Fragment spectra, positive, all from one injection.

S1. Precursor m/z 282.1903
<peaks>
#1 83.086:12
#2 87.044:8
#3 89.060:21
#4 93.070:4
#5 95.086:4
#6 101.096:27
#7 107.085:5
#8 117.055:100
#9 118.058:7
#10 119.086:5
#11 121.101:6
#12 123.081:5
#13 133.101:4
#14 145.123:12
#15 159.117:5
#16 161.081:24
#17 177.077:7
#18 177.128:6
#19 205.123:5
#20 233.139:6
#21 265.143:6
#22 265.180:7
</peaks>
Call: By mass alone: 121.101 C9H13+, 89.060 C4H9O2+, 83.086 C6H11+. Commonly read as 89.060 (polyethylene glycol unit), though other structures fit. It comes off at 458 s.

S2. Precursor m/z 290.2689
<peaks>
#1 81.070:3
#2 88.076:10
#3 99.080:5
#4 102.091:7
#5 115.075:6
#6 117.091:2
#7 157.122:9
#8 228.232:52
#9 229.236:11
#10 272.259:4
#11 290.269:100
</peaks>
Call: By mass alone: 88.076 C4H10NO+, 81.070 C6H9+. It comes off at 439 s.

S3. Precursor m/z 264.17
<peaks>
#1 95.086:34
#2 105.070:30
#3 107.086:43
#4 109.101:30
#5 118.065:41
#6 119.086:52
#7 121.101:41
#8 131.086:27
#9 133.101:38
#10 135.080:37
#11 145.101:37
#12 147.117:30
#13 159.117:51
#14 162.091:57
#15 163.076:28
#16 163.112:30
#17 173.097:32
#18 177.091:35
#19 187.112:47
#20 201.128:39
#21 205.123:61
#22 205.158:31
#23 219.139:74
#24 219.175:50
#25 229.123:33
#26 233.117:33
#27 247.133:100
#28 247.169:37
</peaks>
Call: By mass alone: 119.086 C9H11+, 118.065 C8H8N+, 107.086 C8H11+. It comes off at 438 s.

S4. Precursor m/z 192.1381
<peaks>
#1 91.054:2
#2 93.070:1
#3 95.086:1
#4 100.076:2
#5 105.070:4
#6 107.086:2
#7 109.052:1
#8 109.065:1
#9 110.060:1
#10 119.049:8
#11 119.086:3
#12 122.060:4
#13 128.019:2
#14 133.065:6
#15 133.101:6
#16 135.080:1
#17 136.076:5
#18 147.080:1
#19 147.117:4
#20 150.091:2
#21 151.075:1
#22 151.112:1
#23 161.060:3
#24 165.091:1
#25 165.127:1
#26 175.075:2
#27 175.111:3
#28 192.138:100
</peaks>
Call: By mass alone: 147.117 C11H15+, 133.101 C10H13+, 105.070 C8H9+. It comes off at 437 s.

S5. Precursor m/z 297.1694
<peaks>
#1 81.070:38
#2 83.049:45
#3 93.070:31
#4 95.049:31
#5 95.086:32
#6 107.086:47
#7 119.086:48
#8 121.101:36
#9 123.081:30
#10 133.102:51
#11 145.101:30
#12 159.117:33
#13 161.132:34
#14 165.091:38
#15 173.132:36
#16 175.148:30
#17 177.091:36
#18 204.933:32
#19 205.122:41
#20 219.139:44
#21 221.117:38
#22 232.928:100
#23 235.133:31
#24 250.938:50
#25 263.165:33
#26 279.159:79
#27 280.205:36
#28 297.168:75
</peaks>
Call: By mass alone: 133.102 C10H13+, 119.086 C9H11+, 107.086 C8H11+. It comes off at 453 s.

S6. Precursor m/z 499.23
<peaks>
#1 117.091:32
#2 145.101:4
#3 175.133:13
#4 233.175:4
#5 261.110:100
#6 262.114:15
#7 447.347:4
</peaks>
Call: Not annotated. It comes off at 454 s.

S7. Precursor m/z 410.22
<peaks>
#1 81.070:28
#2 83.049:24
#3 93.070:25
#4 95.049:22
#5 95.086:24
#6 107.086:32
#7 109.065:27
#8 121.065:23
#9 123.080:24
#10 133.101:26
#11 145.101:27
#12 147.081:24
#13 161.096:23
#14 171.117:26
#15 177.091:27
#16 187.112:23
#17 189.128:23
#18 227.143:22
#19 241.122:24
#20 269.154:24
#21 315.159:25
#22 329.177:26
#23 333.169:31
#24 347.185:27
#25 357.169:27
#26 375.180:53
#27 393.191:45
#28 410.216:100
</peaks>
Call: By mass alone: 171.117 C13H15+, 107.086 C8H11+, 81.070 C6H9+. It comes off at 455 s.

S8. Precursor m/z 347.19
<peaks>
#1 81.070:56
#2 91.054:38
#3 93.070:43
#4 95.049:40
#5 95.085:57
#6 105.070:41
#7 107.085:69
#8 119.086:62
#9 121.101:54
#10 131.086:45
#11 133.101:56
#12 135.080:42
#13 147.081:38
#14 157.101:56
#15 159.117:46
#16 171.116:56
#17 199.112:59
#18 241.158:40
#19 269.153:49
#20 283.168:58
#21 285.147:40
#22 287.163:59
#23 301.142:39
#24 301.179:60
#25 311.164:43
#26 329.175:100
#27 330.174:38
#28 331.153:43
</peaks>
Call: Likely calcium adduct ion: CaC16H34NO2Cl+. It comes off at 454 s.

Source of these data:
Source given for the study: environmental samples
Mass spectrometer: Q Exactive
Study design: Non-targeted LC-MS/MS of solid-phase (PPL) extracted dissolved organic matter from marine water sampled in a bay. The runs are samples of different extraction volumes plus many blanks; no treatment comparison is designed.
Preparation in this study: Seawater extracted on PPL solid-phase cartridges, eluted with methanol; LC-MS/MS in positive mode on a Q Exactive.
Material: seawater dissolved organic matter
Method: positive mode
Extract: PPL solid-phase extraction
Title: Marine DOM Hawaii K-Bay Survey
MassIVE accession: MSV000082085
